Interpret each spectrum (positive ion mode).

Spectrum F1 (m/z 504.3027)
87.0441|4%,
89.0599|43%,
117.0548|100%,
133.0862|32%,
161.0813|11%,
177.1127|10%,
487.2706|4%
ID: [M+NH4]+ of C21H42O12, probably COC(=O)COCCOCCOCCOCCOCCOCCOCCOCCOCCO. Class: Carboxylic acids and derivatives. Confidence 0.78. Eluted at 286 s.
Candidates for C21H42O12 [M+NH4]+, with the chance of each: 0.78 COC(=O)COCCOCCOCCOCCOCCOCCOCCOCCOCCO | 0.22 something else
Fragment ions: 89.0599: C4H9O2+ from *CCOCCO | 117.0548: C5H9O3+ | 133.0862: C6H13O3+ from *CCOCCOCCO | 161.0813: C7H13O4+ | 177.1127: C8H17O4+ from *CCOCCOCCOCCO

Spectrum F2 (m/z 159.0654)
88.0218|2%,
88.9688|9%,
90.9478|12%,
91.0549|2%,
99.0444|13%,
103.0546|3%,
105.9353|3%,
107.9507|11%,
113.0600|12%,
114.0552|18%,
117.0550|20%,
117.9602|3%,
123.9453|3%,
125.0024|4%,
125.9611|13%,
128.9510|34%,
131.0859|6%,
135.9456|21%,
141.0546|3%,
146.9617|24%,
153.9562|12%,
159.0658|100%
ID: Ion formula C7H11O4+; adduct and structure open. A better scan would help confirm this. Eluted at 285 s.

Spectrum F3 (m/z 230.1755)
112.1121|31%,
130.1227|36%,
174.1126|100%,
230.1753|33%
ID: [M+H]+ of C12H23NO3, probably Icaridin, CCC(C)OC(=O)N1CCCCC1CCO. Class: Piperidines. Confidence 0.81. Eluted at 280 s.
Candidates for C12H23NO3 [M+H]+, with the chance of each: 0.81 Icaridin, CCC(C)OC(=O)N1CCCCC1CCO | 0.19 something else
Fragment ions: 112.1121: C7H14N+ | 130.1227: C7H16NO+ from *N1CCCCC1CCO | 174.1126: C8H16NO3+ from *OC(=O)N1CCCCC1CCO | 230.1753: C12H24NO3+ (precursor)

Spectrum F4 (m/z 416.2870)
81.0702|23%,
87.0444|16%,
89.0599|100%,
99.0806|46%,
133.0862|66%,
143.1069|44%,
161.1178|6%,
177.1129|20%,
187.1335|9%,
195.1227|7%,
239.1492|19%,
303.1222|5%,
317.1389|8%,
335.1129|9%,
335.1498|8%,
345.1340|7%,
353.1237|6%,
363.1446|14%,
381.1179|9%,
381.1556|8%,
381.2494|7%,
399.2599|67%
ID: Ion C18H42NO9+, likely [M+NH4]+ of C18H38O9; structure open. A better scan would help confirm this. Confidence 0.79. Eluted at 278 s.
Fragment ions: 81.0702: C6H9+ | 87.0444: C4H7O2+ | 89.0599: C4H9O2+ | 99.0806: C6H11O+ | 133.0862: C6H13O3+ | 143.1069: C8H15O2+ | 161.1178: C8H17O3+ | 177.1129: C8H17O4+ | 187.1335: C10H19O3+ | 195.1227: C8H19O5+ | 239.1492: C10H23O6+ | 381.2494: C18H37O8+ (loss of H2O + NH3) | 399.2599: C18H39O9+ (loss of NH3)

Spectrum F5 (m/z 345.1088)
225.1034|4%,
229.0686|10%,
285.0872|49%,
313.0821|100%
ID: Ion C17H17N2O6+, likely [M+H]+ of C17H16N2O6; structure open. Confidence 0.86. Eluted at 287 s.
Fragment ions: 285.0872: C15H13N2O4+ (loss of C2H4O2) | 313.0821: C16H13N2O5+ (loss of CH4O)

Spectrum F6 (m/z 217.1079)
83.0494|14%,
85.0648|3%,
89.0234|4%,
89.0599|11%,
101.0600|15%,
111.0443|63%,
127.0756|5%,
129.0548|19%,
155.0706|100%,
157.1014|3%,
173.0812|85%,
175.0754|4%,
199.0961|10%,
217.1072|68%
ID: Ion C10H17O5+, likely [M+H]+ of C10H16O5; structure open. Confidence 0.77. Eluted at 276 s.
Candidates, with the chance of each: 0.29 Lactone G (AA-DEG), O=C1CCCCC(=O)OCCOCCO1 as [M+H]+ | 0.05 bis(2-hydroxyethyl) hexanedioate, O=C(CCCCC(=O)OCCO)OCCO as [M+H-H2O]+ | 0.66 something else
Fragment ions: 83.0494: C5H7O+ | 89.0234: C3H5O3+ | 89.0599: C4H9O2+ | 101.0600: C5H9O2+ | 111.0443: C6H7O2+ | 127.0756: C7H11O2+ (loss of C3H6O3) | 129.0548: C6H9O3+ (loss of C4H8O2) | 155.0706: C8H11O3+ (loss of C2H6O2) | 173.0812: C8H13O4+ (loss of C2H4O) | 199.0961: C10H15O4+ (loss of H2O) | 217.1072: C10H17O5+ (precursor)

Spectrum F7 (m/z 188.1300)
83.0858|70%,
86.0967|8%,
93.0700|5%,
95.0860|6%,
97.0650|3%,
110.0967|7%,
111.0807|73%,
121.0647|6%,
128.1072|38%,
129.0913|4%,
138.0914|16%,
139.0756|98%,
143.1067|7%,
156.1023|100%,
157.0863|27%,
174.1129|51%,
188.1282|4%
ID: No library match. Formula: undetermined. Low-mass fragments fit 174.1129 C8H16NO3+, 157.0863 C8H13O3+, 156.1023 C8H14NO2+, 128.1072 C7H14NO+, 111.0807 C7H11O+, 110.0967 C7H12N+, 95.0860 C7H11+, 86.0967 C5H12N+, 83.0858 C6H11+. Eluted at 274 s.

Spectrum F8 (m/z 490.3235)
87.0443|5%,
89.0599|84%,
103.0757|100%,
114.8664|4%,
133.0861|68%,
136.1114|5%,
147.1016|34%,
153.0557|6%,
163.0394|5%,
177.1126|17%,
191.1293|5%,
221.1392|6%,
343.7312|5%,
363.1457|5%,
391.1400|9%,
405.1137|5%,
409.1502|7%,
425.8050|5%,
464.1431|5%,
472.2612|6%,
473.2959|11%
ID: [M+NH4]+ of C21H44O11, probably COCCOCCOCCOCCOCCOCCOCCOCCOCCOCCO. Class: Organooxygen compounds. Confidence 0.74. Eluted at 279 s.
Candidates for C21H44O11 [M+NH4]+, with the chance of each: 0.74 COCCOCCOCCOCCOCCOCCOCCOCCOCCOCCO | 0.26 something else
Fragment ions: 87.0443: C4H7O2+ | 89.0599: C4H9O2+ | 103.0757: C5H11O2+ from *CCOCCOC | 133.0861: C6H13O3+ | 147.1016: C7H15O3+ from *CCOCCOCCOC | 153.0557: C8H9O3+ | 163.0394: C9H7O3+ | 177.1126: C8H17O4+ | 221.1392: C10H21O5+ | 473.2959: C21H45O11+ (loss of NH3)

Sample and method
Source given for the study: environmental samples
Mass spectrometer: Q Exactive
Study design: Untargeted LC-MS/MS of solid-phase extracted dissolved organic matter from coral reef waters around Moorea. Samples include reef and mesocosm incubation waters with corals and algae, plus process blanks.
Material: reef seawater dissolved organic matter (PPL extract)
Setting: coral reef, Moorea
Extract: solid-phase extraction (PPL)
Dataset: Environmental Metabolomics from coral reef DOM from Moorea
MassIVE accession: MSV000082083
